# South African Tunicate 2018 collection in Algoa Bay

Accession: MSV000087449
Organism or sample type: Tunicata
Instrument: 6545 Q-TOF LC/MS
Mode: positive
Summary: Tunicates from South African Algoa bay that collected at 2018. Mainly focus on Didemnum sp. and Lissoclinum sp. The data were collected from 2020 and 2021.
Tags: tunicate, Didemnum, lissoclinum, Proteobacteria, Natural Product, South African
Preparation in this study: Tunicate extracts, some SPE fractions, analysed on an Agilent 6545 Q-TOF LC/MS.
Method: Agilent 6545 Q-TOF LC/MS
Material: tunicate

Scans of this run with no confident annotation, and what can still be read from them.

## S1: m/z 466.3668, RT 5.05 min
98.984: 2 | 150.068: 5
168.078: 100 [C5H15NO3P+] | 184.073: 2
325.273: 3 | 448.355: 13 [C24H51NO4P+ (H2O lost)]
466.365: 69 [C24H53NO5P+ (precursor)]
Tentative composition C24H53NO5P+.

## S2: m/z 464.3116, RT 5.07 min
81.070: 6 [C6H9+] | 83.086: 5 [C6H11+]
84.081: 8 [C5H10N+] | 86.097: 4 [C5H12N+]
89.060: 5 | 95.085: 7 [C7H11+]
98.984: 4 | 104.107: 3
109.005: 3 | 125.000: 3
137.000: 5 [C3H6O4P+] | 150.068: 7
155.010: 4 | 165.031: 11 [C5H10O4P+]
168.078: 93 [C5H15NO3P+] | 184.073: 18
224.104: 32 [C8H19NO4P+] | 292.299: 100 [C20H38N+ (C3H9O6P lost)]
310.310: 64 [C20H40NO+ (C3H7O5P lost)] | 345.325: 9
390.277: 6 [C20H41NO4P+ (C3H6O2 lost)] | 446.298: 26
A weak lead: LPE O-18:2, C23H46NO6P, [M+H]+.

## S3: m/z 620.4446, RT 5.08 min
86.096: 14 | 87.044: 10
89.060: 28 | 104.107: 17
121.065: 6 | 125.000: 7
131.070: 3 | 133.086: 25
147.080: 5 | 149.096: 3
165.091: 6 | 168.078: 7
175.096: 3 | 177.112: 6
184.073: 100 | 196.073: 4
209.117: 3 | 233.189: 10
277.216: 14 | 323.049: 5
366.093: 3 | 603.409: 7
Low-mass fragments fit 104.107 C5H14NO+, 89.060 C4H9O2+, 87.044 C4H7O2+, 86.096 C5H12N+.

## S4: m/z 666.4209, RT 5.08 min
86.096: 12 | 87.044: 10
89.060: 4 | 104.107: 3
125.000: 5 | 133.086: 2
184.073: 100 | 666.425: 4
Low-mass fragments fit 87.044 C4H7O2+, 86.096 C5H12N+.

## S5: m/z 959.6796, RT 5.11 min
86.096: 16 [C5H12N+] | 104.107: 40 [C5H14NO+]
125.000: 9 [C2H6O4P+] | 181.026: 10 [C5H10O5P+]
184.073: 18 | 240.099: 8 [C8H19NO5P+]
480.344: 100
Tentative composition C48H101N2O12P2+.

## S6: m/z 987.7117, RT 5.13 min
86.096: 14 [C5H12N+] | 104.107: 100 [C5H14NO+]
125.000: 7 [C2H6O4P+] | 181.026: 4 [C5H10O5P+]
184.073: 17 | 240.099: 3
480.344: 51 | 508.375: 44
987.715: 2 [C50H105N2O12P2+ (precursor)]
Tentative composition C50H105N2O12P2+.

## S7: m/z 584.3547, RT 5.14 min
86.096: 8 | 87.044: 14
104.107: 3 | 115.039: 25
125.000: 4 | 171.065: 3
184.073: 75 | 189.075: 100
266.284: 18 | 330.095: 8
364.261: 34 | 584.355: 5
Formula candidates: C27H55NO10P+ 0.39; C32H51NNaO7+ 0.11. Low-mass fragments fit 115.039 C5H7O3+, 87.044 C4H7O2+, 86.096 C5H12N+.

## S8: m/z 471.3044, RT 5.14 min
75.044: 29 [C3H7O2+] | 81.070: 4 [C6H9+]
84.081: 4 | 85.101: 10 [C6H13+]
95.085: 4 | 97.101: 3
98.984: 100 [H4O4P+] | 112.112: 4
114.091: 20 | 116.994: 2
129.138: 4 | 131.118: 17
137.132: 3 | 142.050: 3
143.117: 2 | 155.010: 7 [C3H8O5P+]
173.021: 53 [C3H10O6P+] | 184.073: 7
199.180: 4 | 299.294: 7 [C19H39O2+ (C3H9O6P lost)]
335.306: 2 | 403.366: 5
A weak lead: LPG O-16:0, C22H47O8P, [M+H]+.

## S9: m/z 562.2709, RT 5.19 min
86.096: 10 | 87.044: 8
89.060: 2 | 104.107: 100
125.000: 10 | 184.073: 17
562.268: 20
Low-mass fragments fit 104.107 C5H14NO+, 87.044 C4H7O2+, 86.096 C5H12N+.

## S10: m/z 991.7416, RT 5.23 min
86.096: 8 [C5H12N+] | 104.107: 100 [C5H14NO+]
125.000: 4 [C2H6O4P+] | 184.073: 13
496.376: 52
Tentative composition C50H109N2O12P2+.

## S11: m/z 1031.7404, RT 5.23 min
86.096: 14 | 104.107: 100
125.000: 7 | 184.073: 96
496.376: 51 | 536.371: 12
Low-mass fragments fit 104.107 C5H14NO+, 86.096 C5H12N+.

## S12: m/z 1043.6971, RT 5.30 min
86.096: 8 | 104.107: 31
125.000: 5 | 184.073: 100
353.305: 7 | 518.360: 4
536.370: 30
Low-mass fragments fit 104.107 C5H14NO+, 86.096 C5H12N+.

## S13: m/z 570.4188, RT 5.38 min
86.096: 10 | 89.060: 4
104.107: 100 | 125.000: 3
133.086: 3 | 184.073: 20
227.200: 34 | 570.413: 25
Formula candidates: C28H60NO10+ 0.12. Low-mass fragments fit 104.107 C5H14NO+, 86.096 C5H12N+.

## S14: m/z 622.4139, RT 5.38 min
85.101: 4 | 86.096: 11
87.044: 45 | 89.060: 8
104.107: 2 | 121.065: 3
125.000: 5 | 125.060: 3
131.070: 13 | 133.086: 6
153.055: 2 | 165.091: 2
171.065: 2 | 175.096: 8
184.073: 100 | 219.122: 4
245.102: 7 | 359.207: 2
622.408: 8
Low-mass fragments fit 89.060 C4H9O2+, 87.044 C4H7O2+, 86.096 C5H12N+.

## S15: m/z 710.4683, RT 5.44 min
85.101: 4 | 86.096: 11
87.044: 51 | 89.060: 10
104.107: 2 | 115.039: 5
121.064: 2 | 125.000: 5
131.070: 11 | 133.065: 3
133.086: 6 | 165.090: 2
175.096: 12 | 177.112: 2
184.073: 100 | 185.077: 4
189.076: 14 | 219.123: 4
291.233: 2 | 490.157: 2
Low-mass fragments fit 115.039 C5H7O3+, 89.060 C4H9O2+, 87.044 C4H7O2+, 86.096 C5H12N+.

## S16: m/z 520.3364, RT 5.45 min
81.070: 17 [C6H9+] | 83.086: 10 [C6H11+]
95.085: 20 [C7H11+] | 97.101: 11 [C7H13+]
104.107: 32 [C5H14NO+] | 105.070: 8 [C8H9+]
109.101: 12 [C8H13+] | 116.107: 10 [C6H14NO+]
119.085: 8 [C9H11+] | 121.101: 8 [C9H13+]
133.101: 8 [C10H13+] | 147.117: 15 [C11H15+]
161.132: 17 [C12H17+] | 176.992: 20
184.073: 14 | 195.003: 67
238.045: 29 | 287.273: 50 [C21H35+]
305.284: 12 [C21H37O+] | 379.320: 100 [C24H43O3+ (C2H8NO4P lost)]
445.269: 22 [C23H42O6P+ (C3H9NO lost)] | 488.311: 16 [C25H47NO6P+ (CH4O lost)]
Tentative composition C26H51NO7P+.

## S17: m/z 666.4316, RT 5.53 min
86.096: 10 [C5H12N+] | 87.044: 9 [C4H7O2+]
104.107: 2 | 125.000: 5 [C2H6O4P+]
175.096: 3 | 184.073: 100
666.428: 22 [C33H65NO10P+ (precursor)]
A weak lead: PC 25:1;O2, C33H64NO10P, [M+H]+.

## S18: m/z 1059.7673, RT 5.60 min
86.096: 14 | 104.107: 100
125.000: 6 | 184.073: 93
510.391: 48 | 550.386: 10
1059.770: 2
Low-mass fragments fit 104.107 C5H14NO+, 86.096 C5H12N+.

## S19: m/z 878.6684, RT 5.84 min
86.096: 11 [C5H12N+] | 87.044: 6 [C4H7O2+]
89.060: 38 | 125.000: 5 [C2H6O4P+]
131.070: 2 | 133.086: 27
168.079: 2 | 177.112: 8
184.073: 100 | 185.077: 3
238.084: 2 | 679.410: 2
Tentative composition C51H93NO8P+.

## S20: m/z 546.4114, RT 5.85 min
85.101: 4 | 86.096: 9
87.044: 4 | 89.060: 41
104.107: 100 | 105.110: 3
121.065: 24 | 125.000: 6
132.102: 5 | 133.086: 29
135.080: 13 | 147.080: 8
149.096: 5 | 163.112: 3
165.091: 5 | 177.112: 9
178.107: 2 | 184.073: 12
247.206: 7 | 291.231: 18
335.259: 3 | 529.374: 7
Low-mass fragments fit 104.107 C5H14NO+, 89.060 C4H9O2+, 86.096 C5H12N+.

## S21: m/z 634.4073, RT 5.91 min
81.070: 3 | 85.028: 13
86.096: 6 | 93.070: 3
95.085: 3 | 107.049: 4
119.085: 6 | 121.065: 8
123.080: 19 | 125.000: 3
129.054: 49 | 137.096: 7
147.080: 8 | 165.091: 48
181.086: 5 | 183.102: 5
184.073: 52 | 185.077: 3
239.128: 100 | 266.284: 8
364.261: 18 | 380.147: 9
Formula candidates: C32H61NO9P+ 0.26. Low-mass fragments fit 119.085 C9H11+, 86.096 C5H12N+, 85.028 C4H5O2+.

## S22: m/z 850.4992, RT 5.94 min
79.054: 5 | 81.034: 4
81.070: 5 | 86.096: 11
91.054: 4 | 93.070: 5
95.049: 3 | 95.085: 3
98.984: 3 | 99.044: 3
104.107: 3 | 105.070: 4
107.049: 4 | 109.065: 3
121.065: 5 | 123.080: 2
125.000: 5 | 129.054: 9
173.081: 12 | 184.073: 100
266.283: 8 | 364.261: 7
Low-mass fragments fit 121.065 C8H9O+, 86.096 C5H12N+, 81.070 C6H9+.
